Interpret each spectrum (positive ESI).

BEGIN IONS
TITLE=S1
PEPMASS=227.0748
113.035 120
113.107 166
114.089 73
116.070 999 C5H10NO2+ loss of C6H2NNa
117.073 56
118.064 70
118.084 83
125.069 69
130.064 59 C9H8N+ loss of C2H4NNaO2
141.101 184
155.060 301 C10H7N2+ loss of CH5NaO2
156.066 57
157.076 79 C10H9N2+ loss of CH3NaO2
169.077 95 C11H9N2+ loss of H3NaO2
169.098 57
183.091 159
212.118 628
213.122 61
END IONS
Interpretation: Tentatively Tryptophan, NC(Cc1c[nH]c2ccccc12)C(=O)O (C11H12N2O2, [M+Na]+). Another ion of the same compound would help confirm this. Retention 99 s.

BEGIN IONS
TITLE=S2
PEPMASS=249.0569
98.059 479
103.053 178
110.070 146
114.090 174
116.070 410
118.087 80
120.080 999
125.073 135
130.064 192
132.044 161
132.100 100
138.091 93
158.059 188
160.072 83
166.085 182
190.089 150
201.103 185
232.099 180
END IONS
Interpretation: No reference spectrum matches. No formula scored well. Small ions: 118.087 C5H12NO2+. Retention 101 s.

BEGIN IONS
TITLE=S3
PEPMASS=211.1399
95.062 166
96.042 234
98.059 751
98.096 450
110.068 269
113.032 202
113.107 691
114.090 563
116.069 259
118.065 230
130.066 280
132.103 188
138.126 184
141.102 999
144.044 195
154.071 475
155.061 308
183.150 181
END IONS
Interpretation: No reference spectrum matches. No formula scored well. Small ions: 116.069 C5H10NO2+, 113.107 C6H13N2+, 98.096 C6H12N+. Retention 106 s.

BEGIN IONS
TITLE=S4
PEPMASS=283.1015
103.053 152
116.069 360 C5H10NO2+ loss of C9H6NNaO
118.064 264
120.080 999 C8H10N+ loss of C6H6NNaO3
121.083 130
143.117 107
144.080 181 C10H10N+ loss of C4H6NNaO3
146.060 504 C9H8NO+ loss of C5H8NNaO2
159.092 88 C10H11N2+ loss of C4H5NaO3
188.070 596 C11H10NO2+ loss of C3H6NNaO
189.073 97
191.085 312
192.093 518
193.097 127
203.085 181
205.099 114
220.088 489
221.093 126
END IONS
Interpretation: [M+Na]+ of C14H16N2O3; a weak lead is cyclo(tyrosyl-prolyl), O=C1NC(Cc2ccc(O)cc2)C(=O)N2CCCC12 or something close to it. Another ion of the same compound would help confirm this. Retention 100 s.

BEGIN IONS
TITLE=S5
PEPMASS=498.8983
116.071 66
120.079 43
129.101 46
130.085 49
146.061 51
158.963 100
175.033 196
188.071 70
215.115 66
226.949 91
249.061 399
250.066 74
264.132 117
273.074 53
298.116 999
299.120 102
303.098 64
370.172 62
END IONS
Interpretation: Likely inorganic or metal-containing ion. This scan alone may not settle the call. Retention 95 s.

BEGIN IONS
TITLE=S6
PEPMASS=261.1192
96.043 35
98.059 233 C5H8NO+ loss of C9H9NO2
107.048 999 C7H7O+ loss of C7H10N2O2
108.051 86
113.070 120 C5H9N2O+ loss of C9H8O2
119.048 108 C8H7O+ loss of C6H10N2O2
120.080 45 C8H10N+ loss of C6H7NO3
136.075 621 C8H10NO+ loss of C6H7NO2
137.078 67
147.043 45 C9H7O2+ loss of C5H10N2O
153.065 30
154.073 204
155.081 160 C7H11N2O2+ loss of C7H6O
188.107 24
233.128 33
END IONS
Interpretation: [M+H]+ of C14H16N2O3; probably cyclo(tyrosyl-prolyl), O=C1NC(Cc2ccc(O)cc2)C(=O)N2CCCC12 or a near isomer. Likely class: Carboxylic acids and derivatives. Retention 113 s.
Ranked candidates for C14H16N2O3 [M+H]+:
- cyclo(tyrosyl-prolyl), O=C1NC(Cc2ccc(O)cc2)C(=O)N2CCCC12 87%
- O=C1NC2CCCN(C2=O)C1Cc1ccc(O)cc1 4%
- other 9%

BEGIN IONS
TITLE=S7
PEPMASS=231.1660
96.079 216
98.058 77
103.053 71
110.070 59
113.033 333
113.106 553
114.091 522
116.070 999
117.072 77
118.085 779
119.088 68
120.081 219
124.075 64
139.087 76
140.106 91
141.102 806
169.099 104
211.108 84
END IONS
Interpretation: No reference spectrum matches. No formula scored well. Retention 123 s.

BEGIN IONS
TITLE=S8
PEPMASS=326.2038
98.059 113 C5H8NO+
110.070 22
116.070 745 C5H10NO2+
117.073 43
126.055 45 C6H8NO2+
127.086 30
141.101 62 C7H13N2O+ loss of C9H15NO3
166.062 29
169.097 28
183.148 109 C10H19N2O+ loss of C6H9NO3
186.124 50
187.107 133 C8H15N2O3+ loss of C8H13NO
211.144 82 C11H19N2O2+ loss of C5H9NO2
213.123 999 C10H17N2O3+ loss of C6H11NO
214.127 143
END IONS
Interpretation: [M+H]+ of C16H27N3O4; a weak lead is Ile-Pro-Pro, CCC(C)C(N)C(=O)N1CCCC1C(=O)N1CCCC1C(=O)O or something close to it. Likely class: Polypeptides. Retention 103 s.
Ranked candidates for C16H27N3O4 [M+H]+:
- Ile-Pro-Pro, CCC(C)C(N)C(=O)N1CCCC1C(=O)N1CCCC1C(=O)O 38%
- Leu-Pro-Pro, CC(C)CC(N)C(=O)N1CCCC1C(=O)N1CCCC1C(=O)O 30%
- other 32%

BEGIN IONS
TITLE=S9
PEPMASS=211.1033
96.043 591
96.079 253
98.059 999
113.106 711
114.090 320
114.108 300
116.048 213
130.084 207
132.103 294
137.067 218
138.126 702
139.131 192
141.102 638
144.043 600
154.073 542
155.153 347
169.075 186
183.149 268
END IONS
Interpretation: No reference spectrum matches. No formula scored well. Small ions: 113.106 C6H13N2+. Retention 132 s.

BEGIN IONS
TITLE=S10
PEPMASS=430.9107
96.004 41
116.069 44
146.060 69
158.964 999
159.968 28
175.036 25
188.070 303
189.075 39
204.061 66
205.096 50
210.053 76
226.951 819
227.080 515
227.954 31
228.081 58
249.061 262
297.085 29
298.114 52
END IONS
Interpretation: Likely inorganic or metal-containing ion. This scan alone may not settle the call. Retention 93 s.

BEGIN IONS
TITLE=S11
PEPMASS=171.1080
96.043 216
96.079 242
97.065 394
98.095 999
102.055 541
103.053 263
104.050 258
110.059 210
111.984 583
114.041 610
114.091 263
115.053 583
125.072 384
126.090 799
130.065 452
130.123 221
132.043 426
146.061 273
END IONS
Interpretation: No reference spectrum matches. No formula scored well. Retention 104 s.

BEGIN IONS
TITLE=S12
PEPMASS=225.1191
96.079 94 C6H10N+ loss of C5H7NO3
98.060 53 C5H8NO+ loss of C6H9NO2
103.053 79 C8H7+ loss of C3H10N2O3
112.075 66 C6H10NO+ loss of C5H7NO2
113.033 156 C4H5N2O2+ loss of C7H12O
113.106 326 C6H13N2+ loss of C5H4O3
115.085 35
116.070 999 C5H10NO2+ loss of C6H7NO
122.058 41 C7H8NO+ loss of C4H9NO2
123.043 54 C7H7O2+ loss of C4H10N2O
123.091 37
125.070 61 C6H9N2O+ loss of C5H8O2
139.085 71 C7H11N2O+ loss of C4H6O2
141.101 487 C7H13N2O+ loss of C4H4O2
144.042 66
158.081 46 C7H12NO3+ loss of C4H5N
169.096 41 C8H13N2O2+ loss of C3H4O
211.111 41
END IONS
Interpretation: Best ion formula, uncertain: C11H17N2O3+. This scan alone may not settle the call. Retention 115 s.

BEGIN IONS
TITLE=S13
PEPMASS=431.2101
98.059 107 C5H8NO+
102.054 116 C4H8NO2+
116.070 999 C5H10NO2+
125.070 82 C6H9N2O+
126.054 260 C6H8NO2+
130.049 117 C5H8NO3+
143.080 103 C6H11N2O2+
144.064 81 C6H10NO3+
160.043 219
171.077 348 C7H11N2O3+
189.086 327 C7H13N2O4+
197.129 254 C10H17N2O2+
199.071 679 C8H11N2O4+
215.139 188 C10H19N2O3+
217.082 607 C8H13N2O5+
270.145 269
271.129 114
298.140 467 C13H20N3O5+ loss of C5H11NO3
END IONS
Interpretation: C18H31N4O8+; most likely C18H30N4O8 as [M+H]+. No structure assigned. Retention 131 s.

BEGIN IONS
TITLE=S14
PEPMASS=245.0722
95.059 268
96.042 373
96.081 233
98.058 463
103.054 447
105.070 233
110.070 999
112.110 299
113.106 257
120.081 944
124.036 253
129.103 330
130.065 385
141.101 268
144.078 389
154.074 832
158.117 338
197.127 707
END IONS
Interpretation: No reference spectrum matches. No formula scored well. Small ions: 96.081 C6H10N+. Retention 128 s.

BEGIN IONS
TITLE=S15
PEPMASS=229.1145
96.079 197 C6H10N+ loss of C4H7NO4
98.022 53 C4H4NO2+ loss of C6H13NO2
108.042 62 C6H6NO+ loss of C4H11NO3
113.034 388 C4H5N2O2+ loss of C6H12O2
113.106 698 C6H13N2+ loss of C4H4O4
114.109 62
116.069 313 C5H10NO2+ loss of C5H7NO2
125.070 49 C6H9N2O+ loss of C4H8O3
138.089 36
139.086 38
141.101 999 C7H13N2O+ loss of C3H4O3
142.104 77
144.043 68 C9H6NO+ loss of CH11NO3
169.098 105 C8H13N2O2+ loss of C2H4O2
181.133 49
183.111 34
211.108 77 C10H15N2O3+ loss of H2O
212.036 43
END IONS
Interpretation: C10H17N2O4+; most likely C10H16N2O4 as [M+H]+. No structure assigned. This scan alone may not settle the call. Retention 132 s.

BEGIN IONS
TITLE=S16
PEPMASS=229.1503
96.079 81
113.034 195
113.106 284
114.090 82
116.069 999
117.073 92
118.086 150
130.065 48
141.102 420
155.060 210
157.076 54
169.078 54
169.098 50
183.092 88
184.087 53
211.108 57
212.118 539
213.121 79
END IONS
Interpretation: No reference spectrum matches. No formula scored well. Small ions: 118.086 C5H12NO2+. Retention 111 s.

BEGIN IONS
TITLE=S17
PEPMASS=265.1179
98.059 830 C5H8NO+ loss of C5H13NO3S
103.020 999 C4H7OS+ loss of C6H14N2O3
105.015 55
107.048 477 C7H7O+ loss of C3H14N2O3S
108.051 86
110.070 82
116.070 687 C5H10NO2+ loss of C5H11NO2S
118.086 128 C5H12NO2+ loss of C5H9NO2S
120.047 115 C4H10NOS+ loss of C6H11NO3
130.085 739 C6H12NO2+ loss of C4H9NO2S
132.084 109 C6H14NS+ loss of C4H7NO4
136.075 204 C8H10NO+ loss of C2H11NO3S
144.083 64 C7H14NS+ loss of C3H7NO4
146.062 73 C6H12NOS+ loss of C4H9NO3
154.085 122 C8H12NO2+ loss of C2H9NO2S
155.081 82 C7H11N2O2+ loss of C3H10O2S
202.090 165 C9H16NO2S+ loss of CH5NO2
248.095 124 C10H18NO4S+ loss of NH3
END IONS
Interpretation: Best ion formula, uncertain: C10H21N2O4S+. This scan alone may not settle the call. Retention 98 s.

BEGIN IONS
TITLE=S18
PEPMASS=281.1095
103.053 101 C8H7+ loss of C5H10N2O5
107.049 24
110.070 34
116.070 76 C5H10NO2+ loss of C8H7NO3
120.080 999 C8H10N+ loss of C5H7NO5
121.084 103
131.049 26
146.059 24
166.086 83 C9H12NO2+ loss of C4H5NO3
191.086 85
192.093 146
193.097 22
202.077 34
203.085 45
205.101 33
220.089 161
221.092 27
235.110 20
END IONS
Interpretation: C13H17N2O5+; most likely C13H16N2O5 as [M+H]+. No structure assigned. This scan alone may not settle the call. Retention 119 s.
Ranked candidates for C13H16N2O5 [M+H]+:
- beta-aspartyl-phenylalanine, NC(CC(=O)NC(Cc1ccccc1)C(=O)O)C(=O)O 43%
- Asp-Phe, NC(CC(=O)O)C(=O)NC(Cc1ccccc1)C(=O)O 5%
- other 52%

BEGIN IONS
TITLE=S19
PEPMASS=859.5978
158.963 32
175.034 94 C8H8NaO3+
226.949 64
227.079 79
249.061 999 C9H13O8+
250.064 85
264.134 34
283.105 40
298.116 33
309.087 54
370.170 50
385.037 264
386.040 44
441.297 987
442.300 303
443.302 46
475.132 48
543.121 82
END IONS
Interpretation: Ion formula C52H84NaO8+; adduct and structure open. This scan alone may not settle the call. Retention 94 s.

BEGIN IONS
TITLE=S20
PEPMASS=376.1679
95.059 72 C5H7N2+
100.075 58 C5H10NO+
102.054 999 C4H8NO2+
103.057 59
116.070 86 C5H10NO2+
122.071 101 C6H8N3+
130.048 124 C5H8NO3+
132.101 214 C6H14NO2+
144.066 68 C6H10NO3+
154.050 57 C7H8NO3+
172.061 75 C7H10NO4+
182.044 159 C8H8NO4+ loss of C7H18N2O4
197.128 108 C10H17N2O2+ loss of C5H9NO6
199.071 113 C8H11N2O4+ loss of C7H15NO4
217.082 750 C8H13N2O5+ loss of C7H13NO3
218.085 70
243.134 105 C11H19N2O4+ loss of C4H7NO4
245.077 270
END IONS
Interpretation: C15H26N3O8+; most likely C15H25N3O8 as [M+H]+. No structure assigned. Likely class: Polypeptides. Retention 129 s.
Ranked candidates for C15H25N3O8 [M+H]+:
- Asp-Glu-Ile, CCC(C)C(NC(=O)C(CCC(=O)O)NC(=O)C(N)CC(=O)O)C(=O)O 7%
- Asp-Glu-Leu, CC(C)CC(NC(=O)C(CCC(=O)O)NC(=O)C(N)CC(=O)O)C(=O)O 6%
- other 87%

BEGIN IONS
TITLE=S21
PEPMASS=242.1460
97.063 70
98.057 111
103.053 128 C8H7+ loss of C3H13N3O3
105.068 100 C8H9+ loss of C3H11N3O3
106.064 68 C7H8N+ loss of C4H12N2O3
110.070 352 C5H8N3+ loss of C6H12O3
113.105 134 C6H13N2+ loss of C5H7NO3
116.069 86 C5H10NO2+ loss of C6H10N2O
120.080 133 C8H10N+ loss of C3H10N2O3
129.065 547 C5H9N2O2+ loss of C6H11NO
141.066 67 C6H9N2O2+ loss of C5H11NO
141.100 134 C7H13N2O+ loss of C4H7NO2
152.105 85 C9H14NO+ loss of C2H6N2O2
154.075 132
169.134 198 C9H17N2O+ loss of C2H3NO2
197.128 999 C10H17N2O2+ loss of CH3NO
198.133 153
225.124 158 C11H17N2O3+ loss of NH3
END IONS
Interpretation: Best ion formula, uncertain: C11H20N3O3+. This scan alone may not settle the call. Retention 117 s.

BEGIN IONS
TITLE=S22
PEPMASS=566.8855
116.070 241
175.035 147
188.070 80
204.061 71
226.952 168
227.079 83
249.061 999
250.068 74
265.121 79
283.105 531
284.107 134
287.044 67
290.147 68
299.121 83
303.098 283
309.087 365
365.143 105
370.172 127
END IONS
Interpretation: Likely inorganic or metal-containing ion. This scan alone may not settle the call. Retention 95 s.

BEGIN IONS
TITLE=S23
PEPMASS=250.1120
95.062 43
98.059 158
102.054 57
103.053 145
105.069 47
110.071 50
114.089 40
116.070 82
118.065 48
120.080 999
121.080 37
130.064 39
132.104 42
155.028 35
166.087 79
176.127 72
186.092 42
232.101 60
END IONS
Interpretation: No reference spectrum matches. Candidate ion formulas, none certain: C10H20NO4S+ 0.09. Small ions: 116.070 C5H10NO2+, 102.054 C4H8NO2+. Retention 105 s.

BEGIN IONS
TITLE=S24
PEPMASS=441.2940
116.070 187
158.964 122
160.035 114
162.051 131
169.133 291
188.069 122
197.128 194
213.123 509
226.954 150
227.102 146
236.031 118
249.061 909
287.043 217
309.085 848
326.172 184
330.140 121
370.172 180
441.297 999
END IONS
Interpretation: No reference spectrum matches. No formula scored well. Small ions: 116.070 C5H10NO2+. Retention 93 s.

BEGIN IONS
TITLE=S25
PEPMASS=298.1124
97.062 38
98.094 57 C6H12N+
105.070 92 C8H9+ loss of C3H7N5O5
110.071 218 C5H8N3+ loss of C6H8N2O5
111.072 59
116.070 143 C5H10NO2+ loss of C6H6N4O3
120.079 90 C8H10N+ loss of C3H6N4O5
126.091 35
130.064 53 C9H8N+ loss of C2H8N4O5
132.100 40
136.061 999 C5H6N5+ loss of C6H10O5
137.064 78
138.066 35
146.099 42
158.117 48 C8H16NO2+ loss of C3N4O3
159.112 110
164.093 69 C7H10N5+ loss of C4H6O5
220.086 65
END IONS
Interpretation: Best ion formula, uncertain: C11H16N5O5+. Likely class: Purine nucleosides. Retention 104 s.

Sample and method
Species: Photorhabdus or Xenorhabdus
Mass spectrometer: impact
Preparation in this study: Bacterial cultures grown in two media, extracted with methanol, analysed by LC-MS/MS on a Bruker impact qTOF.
Extract: methanol
Method: Bruker impact qTOF LC-MS/MS
Material: bacterial culture extract
Data set: PhotoXeno Thai screen
Tags: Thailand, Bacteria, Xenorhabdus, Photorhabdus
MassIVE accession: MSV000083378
